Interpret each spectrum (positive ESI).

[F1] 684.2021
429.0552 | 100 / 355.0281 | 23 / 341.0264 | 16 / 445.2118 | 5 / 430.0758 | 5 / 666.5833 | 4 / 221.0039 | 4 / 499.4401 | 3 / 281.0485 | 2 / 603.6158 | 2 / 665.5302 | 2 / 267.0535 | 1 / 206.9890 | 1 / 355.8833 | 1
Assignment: Reads as siloxane background ion. A better scan would help confirm this. Retention time: 10.1 min.

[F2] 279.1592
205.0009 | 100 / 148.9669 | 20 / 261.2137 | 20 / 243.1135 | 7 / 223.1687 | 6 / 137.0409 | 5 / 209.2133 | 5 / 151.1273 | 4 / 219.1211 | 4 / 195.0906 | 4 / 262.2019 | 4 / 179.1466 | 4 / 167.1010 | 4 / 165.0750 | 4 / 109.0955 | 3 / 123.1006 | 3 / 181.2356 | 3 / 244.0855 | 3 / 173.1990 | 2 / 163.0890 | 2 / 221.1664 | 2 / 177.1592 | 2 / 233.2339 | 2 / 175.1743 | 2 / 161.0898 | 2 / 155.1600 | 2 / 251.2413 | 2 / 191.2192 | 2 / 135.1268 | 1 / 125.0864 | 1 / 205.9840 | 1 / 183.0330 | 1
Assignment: Ion formula C16H23O4+; adduct and structure open. A better scan would help confirm this. Some main peaks are unassigned, so the spectrum may be mixed. Retention time: 10.3 min.

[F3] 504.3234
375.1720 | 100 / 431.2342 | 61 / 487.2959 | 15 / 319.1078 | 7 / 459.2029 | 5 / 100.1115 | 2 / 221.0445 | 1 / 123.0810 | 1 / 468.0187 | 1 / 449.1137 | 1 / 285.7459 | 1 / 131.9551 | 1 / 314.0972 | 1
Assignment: Ion formula probably C29H47NO4P+. Retention time: 10.4 min.
Peaks: 487.2959 C29H44O4P+ loss of NH3; 431.2342 C25H36O4P+ loss of C4H11N; 375.1720 C21H28O4P+ loss of C8H19N
Candidates for C29H43O4P [M+NH4]+, with the chance of each: CC(C)(C)c1cc2c(c(C(C)(C)C)c1)OP(=O)(O)Oc1c(cc(C(C)(C)C)cc1C(C)(C)C)C2: 39%; none of these: 61%

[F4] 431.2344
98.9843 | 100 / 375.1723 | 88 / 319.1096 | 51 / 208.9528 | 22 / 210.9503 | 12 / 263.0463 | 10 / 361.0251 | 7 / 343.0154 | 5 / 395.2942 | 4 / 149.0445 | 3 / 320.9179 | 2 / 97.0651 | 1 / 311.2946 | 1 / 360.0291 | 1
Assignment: Losses from the precursor: C4H8 to 375.1723. Formula candidates: C25H36O4P+ 0.32. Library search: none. Retention time: 10.5 min.

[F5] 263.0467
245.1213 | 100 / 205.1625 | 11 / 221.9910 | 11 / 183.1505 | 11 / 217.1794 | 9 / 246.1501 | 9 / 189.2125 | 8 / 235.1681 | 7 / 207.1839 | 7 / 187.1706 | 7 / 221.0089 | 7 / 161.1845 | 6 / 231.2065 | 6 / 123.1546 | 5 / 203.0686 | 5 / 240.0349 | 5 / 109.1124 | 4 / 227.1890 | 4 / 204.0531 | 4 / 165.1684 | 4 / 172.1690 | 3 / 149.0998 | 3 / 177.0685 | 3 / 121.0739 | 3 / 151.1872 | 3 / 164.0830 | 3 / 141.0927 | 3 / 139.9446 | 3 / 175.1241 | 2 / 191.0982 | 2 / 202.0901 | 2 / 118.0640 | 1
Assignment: Ion formula probably C13H12O4P+. A better scan would help confirm this. Some main peaks are unassigned, so the spectrum may be mixed. Retention time: 10.6 min.

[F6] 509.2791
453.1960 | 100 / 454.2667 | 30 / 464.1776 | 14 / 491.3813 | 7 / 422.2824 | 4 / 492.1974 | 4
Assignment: Ion formula probably C29H43NaO4P+. This ion alone may not settle the call. Retention time: 10.7 min.

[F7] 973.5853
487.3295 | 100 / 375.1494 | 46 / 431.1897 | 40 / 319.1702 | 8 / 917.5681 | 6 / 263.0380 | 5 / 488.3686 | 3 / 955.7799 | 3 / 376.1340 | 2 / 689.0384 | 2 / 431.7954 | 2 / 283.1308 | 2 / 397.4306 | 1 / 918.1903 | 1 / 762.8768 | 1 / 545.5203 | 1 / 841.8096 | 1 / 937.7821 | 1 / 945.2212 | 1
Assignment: Likely formula C29H43O4P ([2M+H]+, ion C58H87O8P2+). This ion alone may not settle the call. Retention time: 11.0 min.
Peaks: 487.3295 C23H53O6P2+; 431.1897 C24H33O3P2+; 319.1702 C22H23O2+

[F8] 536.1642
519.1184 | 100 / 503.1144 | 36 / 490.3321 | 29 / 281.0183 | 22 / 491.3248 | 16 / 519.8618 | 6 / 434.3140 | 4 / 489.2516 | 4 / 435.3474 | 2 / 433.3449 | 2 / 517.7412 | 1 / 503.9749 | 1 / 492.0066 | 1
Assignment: Reads as siloxane background ion. A better scan would help confirm this. Retention time: 11.2 min.

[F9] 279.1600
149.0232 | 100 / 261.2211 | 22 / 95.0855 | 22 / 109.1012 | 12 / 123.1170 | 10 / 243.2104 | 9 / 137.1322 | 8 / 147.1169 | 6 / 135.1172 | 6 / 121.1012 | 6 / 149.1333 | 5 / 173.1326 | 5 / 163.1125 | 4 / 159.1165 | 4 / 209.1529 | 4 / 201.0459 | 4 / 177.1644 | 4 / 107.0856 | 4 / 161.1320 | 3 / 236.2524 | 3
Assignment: Likely formula C16H22O4 ([M+H]+, ion C16H23O4+). Class: Benzene and substituted derivatives. Retention time: 11.2 min.
Peaks: 173.1326 C13H17+ loss of C3H6O4; 163.1125 C11H15O+ loss of C5H8O3; 159.1165 C12H15+ loss of C4H8O4; 149.1333 C11H17+ loss of C5H6O4; 149.0232 C8H5O3+ loss of C8H18O; 147.1169 C11H15+ loss of C5H8O4; 137.1322 C10H17+ loss of C6H6O4; 135.1172 C10H15+ loss of C6H8O4; 123.1170 C9H15+ loss of C7H8O4; 121.1012 C9H13+ loss of C7H10O4; 109.1012 C8H13+ loss of C8H10O4; 95.0855 C7H11+ loss of C9H12O4
Candidates for C16H22O4 [M+H]+, with the chance of each: Dibutyl phthalate, CCCCOC(=O)c1ccccc1C(=O)OCCCC: 30%; Diisobutyl phthalate, CC(C)COC(=O)c1ccccc1C(=O)OCC(C)C: 7%; MEHP, CCCCC(CC)COC(=O)c1ccccc1C(=O)O: 5%; none of these: 58%

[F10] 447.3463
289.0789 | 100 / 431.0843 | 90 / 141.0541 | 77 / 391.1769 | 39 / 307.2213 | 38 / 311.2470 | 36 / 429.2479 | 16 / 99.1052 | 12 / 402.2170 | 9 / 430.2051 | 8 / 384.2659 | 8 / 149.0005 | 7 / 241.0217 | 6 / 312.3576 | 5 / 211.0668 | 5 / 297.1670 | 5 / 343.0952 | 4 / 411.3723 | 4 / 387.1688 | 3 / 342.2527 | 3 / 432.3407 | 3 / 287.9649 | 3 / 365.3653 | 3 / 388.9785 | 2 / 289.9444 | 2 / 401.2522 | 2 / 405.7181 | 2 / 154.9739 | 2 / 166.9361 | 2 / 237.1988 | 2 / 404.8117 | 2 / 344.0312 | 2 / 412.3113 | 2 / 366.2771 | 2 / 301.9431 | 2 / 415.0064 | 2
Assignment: Ion formula probably C28H47O4+. Some main peaks are unassigned, so the spectrum may be mixed. Retention time: 11.4 min.

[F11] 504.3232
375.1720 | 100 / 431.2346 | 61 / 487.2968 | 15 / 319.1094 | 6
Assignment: Ion formula probably C29H47NO4P+. Retention time: 11.5 min.
Peaks: 487.2968 C29H44O4P+ loss of NH3; 431.2346 C25H36O4P+ loss of C4H11N; 375.1720 C21H28O4P+ loss of C8H19N; 319.1094 C17H20O4P+ loss of C12H27N
Candidates for C29H43O4P [M+NH4]+, with the chance of each: CC(C)(C)c1cc2c(c(C(C)(C)C)c1)OP(=O)(O)Oc1c(cc(C(C)(C)C)cc1C(C)(C)C)C2: 39%; none of these: 61%

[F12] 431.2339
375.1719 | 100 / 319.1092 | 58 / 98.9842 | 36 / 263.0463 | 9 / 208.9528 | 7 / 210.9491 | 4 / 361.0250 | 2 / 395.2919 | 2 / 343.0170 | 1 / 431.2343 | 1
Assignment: Losses from the precursor: C4H8 to 375.1719. Formula candidates: C25H36O4P+ 0.35. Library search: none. Retention time: 11.5 min.

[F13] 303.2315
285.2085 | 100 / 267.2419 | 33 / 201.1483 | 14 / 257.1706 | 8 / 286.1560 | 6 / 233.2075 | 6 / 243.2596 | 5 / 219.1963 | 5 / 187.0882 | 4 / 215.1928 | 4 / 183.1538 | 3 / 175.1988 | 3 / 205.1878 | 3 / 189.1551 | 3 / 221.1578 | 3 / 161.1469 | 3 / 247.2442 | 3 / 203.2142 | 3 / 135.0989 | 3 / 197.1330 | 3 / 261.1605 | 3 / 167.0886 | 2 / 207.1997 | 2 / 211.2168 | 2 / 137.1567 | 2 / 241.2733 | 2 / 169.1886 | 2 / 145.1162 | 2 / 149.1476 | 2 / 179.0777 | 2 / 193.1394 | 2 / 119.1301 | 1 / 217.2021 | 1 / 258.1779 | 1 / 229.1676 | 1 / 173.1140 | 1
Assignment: Ion formula probably C20H31O2+. A better scan would help confirm this. Some main peaks are unassigned, so the spectrum may be mixed. Retention time: 11.6 min.

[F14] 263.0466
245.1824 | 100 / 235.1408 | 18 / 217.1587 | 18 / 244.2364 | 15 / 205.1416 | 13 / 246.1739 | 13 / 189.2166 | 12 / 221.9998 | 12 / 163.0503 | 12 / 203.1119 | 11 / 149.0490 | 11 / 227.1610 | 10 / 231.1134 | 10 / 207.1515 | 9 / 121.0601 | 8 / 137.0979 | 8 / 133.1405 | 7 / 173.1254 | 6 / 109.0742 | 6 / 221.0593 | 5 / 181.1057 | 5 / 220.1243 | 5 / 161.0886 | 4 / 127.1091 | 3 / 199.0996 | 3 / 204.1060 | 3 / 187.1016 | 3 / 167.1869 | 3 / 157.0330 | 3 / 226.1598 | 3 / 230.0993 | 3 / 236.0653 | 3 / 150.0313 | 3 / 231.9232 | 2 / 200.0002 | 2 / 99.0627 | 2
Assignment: Ion formula probably C13H12O4P+. A better scan would help confirm this. Some main peaks are unassigned, so the spectrum may be mixed. Retention time: 11.7 min.

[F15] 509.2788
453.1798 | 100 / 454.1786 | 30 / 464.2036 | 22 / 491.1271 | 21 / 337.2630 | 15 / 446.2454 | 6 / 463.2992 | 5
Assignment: Ion formula C29H43NaO4P+; adduct and structure open. This ion alone may not settle the call. Retention time: 11.7 min.

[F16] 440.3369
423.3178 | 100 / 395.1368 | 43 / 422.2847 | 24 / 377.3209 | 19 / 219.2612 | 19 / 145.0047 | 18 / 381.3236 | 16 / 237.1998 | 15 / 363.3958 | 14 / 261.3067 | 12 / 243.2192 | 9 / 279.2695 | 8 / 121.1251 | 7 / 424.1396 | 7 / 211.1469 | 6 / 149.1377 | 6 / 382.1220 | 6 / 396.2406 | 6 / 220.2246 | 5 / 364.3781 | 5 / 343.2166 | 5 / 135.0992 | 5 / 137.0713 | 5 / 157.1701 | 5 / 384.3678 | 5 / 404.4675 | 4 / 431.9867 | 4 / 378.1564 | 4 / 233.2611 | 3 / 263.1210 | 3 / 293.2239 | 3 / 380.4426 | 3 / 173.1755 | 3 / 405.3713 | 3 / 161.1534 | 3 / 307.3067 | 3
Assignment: Ion formula probably C25H46NO5+. Retention time: 11.8 min.

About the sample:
Organism or sample type: Mus musculus
Mass spectrometer: LTQ Orbitrap Velos
Material: lung
Method: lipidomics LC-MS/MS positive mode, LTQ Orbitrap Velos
Time: 7 days
Study: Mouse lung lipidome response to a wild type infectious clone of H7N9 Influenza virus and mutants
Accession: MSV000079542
